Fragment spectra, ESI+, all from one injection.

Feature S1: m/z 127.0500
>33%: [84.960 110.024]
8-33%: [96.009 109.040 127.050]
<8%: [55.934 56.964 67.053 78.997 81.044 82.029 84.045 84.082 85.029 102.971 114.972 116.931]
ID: Ion C5H7N2O2+, likely [M+H]+ of C5H6N2O2; structure open. Much of the strong signal is not assigned to this ion. RT 4.1 min.

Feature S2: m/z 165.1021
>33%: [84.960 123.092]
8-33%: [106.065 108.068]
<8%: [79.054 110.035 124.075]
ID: Ion C9H13N2O+, likely [M+H]+ of C9H12N2O; structure open. Much of the strong signal is not assigned to this ion. RT 4.2 min.

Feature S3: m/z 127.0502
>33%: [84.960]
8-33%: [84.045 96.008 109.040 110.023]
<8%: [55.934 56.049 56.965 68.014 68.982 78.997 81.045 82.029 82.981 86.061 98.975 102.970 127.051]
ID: Ion C5H7N2O2+, likely [M+H]+ of C5H6N2O2; structure open. Much of the strong signal is not assigned to this ion. RT 4.1 min.

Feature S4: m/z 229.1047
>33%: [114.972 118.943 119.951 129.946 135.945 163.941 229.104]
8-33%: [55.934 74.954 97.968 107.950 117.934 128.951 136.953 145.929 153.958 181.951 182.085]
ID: Reads as inorganic or metal-containing ion. Confidence 0.80. RT 4.1 min.

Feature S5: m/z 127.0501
>33%: [84.960 110.024 [C5H4NO2+]]
8-33%: [56.964 81.045 [C4H5N2+] 82.028 [C4H4NO+] 84.044 [C4H6NO+] 109.040 [C5H5N2O+] 127.051 [precursor]]
<8%: [55.935 56.050 78.997 81.033 82.981 86.060 95.060 96.987 111.026 115.008]
ID: Ion C5H7N2O2+, likely [M+H]+ of C5H6N2O2; structure open. Confidence 0.96. RT 4.2 min.
Candidates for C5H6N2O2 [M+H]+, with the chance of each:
  0.08 2-hydroxy-3-methylpyrimidin-4-one, Cn1c(=O)cc[nH]c1=O
  0.08 Thymine, Cc1cnc(O)nc1O
  0.84 none of these

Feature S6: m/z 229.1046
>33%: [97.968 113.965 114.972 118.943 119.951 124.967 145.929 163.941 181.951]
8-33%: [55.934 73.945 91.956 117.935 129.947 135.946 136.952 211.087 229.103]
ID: Reads as inorganic or metal-containing ion. Confidence 0.80. RT 4.0 min.

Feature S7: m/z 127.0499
>33%: [84.960 110.024 [C5H4NO2+] 127.051 [precursor]]
8-33%: [56.965 82.029 [C4H4NO+] 84.044 [C4H6NO+] 109.039 [C5H5N2O+]]
<8%: [55.934 68.982 81.045 [C4H5N2+] 82.980 96.007 [C4H2NO2+] 102.971 111.028]
ID: Ion C5H7N2O2+, likely [M+H]+ of C5H6N2O2; structure open. Class: Diazines. Confidence 0.99. RT 4.2 min.
Candidates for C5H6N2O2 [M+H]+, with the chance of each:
  0.08 2-hydroxy-3-methylpyrimidin-4-one, Cn1c(=O)cc[nH]c1=O
  0.08 Thymine, Cc1cnc(O)nc1O
  0.84 none of these

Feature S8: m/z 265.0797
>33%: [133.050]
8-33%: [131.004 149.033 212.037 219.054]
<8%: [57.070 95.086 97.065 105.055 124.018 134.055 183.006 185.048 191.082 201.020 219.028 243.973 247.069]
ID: Fragments with one fitting formula: 105.055 C4H9O3+, 57.070 C4H9+. Tentative formulas, best first: C12H13N2O5+ (score 0.46, explains 58%). RT 4.1 min.

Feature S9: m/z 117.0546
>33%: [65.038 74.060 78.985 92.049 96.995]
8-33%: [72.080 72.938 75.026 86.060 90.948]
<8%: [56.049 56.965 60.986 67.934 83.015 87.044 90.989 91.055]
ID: Tentative composition C5H9O3+. The call may need more than this one scan. Much of the strong signal is not assigned to this ion. RT 4.2 min.

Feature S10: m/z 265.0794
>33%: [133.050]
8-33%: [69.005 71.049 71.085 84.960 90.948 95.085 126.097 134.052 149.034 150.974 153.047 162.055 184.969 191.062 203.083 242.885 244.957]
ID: Fragments with one fitting formula: 95.085 C7H11+, 71.085 C5H11+. RT 4.2 min.

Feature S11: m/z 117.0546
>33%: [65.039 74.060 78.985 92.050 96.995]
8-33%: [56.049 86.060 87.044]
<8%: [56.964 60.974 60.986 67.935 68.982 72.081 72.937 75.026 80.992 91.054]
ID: Tentative composition C5H9O3+. The call may need more than this one scan. Much of the strong signal is not assigned to this ion. RT 4.2 min.

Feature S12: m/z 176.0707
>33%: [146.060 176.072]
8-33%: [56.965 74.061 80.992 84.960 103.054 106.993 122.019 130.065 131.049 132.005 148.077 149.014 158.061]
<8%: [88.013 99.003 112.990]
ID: Ion C10H10NO2+, likely [M+H]+ of C10H9NO2; structure open. RT 4.0 min.

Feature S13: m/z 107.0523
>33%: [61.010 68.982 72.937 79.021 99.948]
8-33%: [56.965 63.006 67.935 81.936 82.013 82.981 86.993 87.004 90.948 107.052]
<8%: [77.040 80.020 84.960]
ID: Ion C4H11OS+, likely [M+H]+ of C4H10OS; structure open. Much of the strong signal is not assigned to this ion. RT 4.2 min.

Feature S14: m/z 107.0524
>33%: [61.010 [C2H5S+] 79.021 [C2H7OS+] 107.052]
8-33%: [55.934 56.964 68.982 72.937 81.938 82.980 84.959 86.993 90.948 99.948 105.046]
<8%: [62.013 63.007 79.054 90.987]
ID: Ion C4H11OS+, likely [M+H]+ of C4H10OS; structure open. Confidence 0.85. RT 4.3 min.
Candidates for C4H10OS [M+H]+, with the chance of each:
  0.16 Diethyl sulfoxide, CCS(=O)CC
  0.84 none of these

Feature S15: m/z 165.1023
>33%: [84.960 108.068 [C6H8N2+•] 123.092 [C7H11N2+]]
8-33%: [106.065 [C7H8N+] 110.035 120.081 [C8H10N+]]
<8%: [56.965 79.054 [C6H7+] 85.964 102.971 107.049 124.076 [C7H10NO+] 124.096 125.986]
ID: Ion C9H13N2O+, likely [M+H]+ of C9H12N2O; structure open. Class: Benzene and substituted derivatives. Confidence 0.98. RT 4.3 min.
Candidates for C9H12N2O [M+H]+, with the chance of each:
  0.06 N-(3-amino-4-methylphenyl)acetamide, CC(=O)Nc1ccc(C)c(N)c1
  0.06 N-(5-amino-2-methylphenyl)acetamide, CC(=O)Nc1cc(N)ccc1C
  0.88 none of these

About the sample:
Organism or sample type: Pseudomonas aurantiaca
Instrument: maXis
Preparation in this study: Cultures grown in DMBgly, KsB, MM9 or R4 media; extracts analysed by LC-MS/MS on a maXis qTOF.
Strain: PB-St2
Project: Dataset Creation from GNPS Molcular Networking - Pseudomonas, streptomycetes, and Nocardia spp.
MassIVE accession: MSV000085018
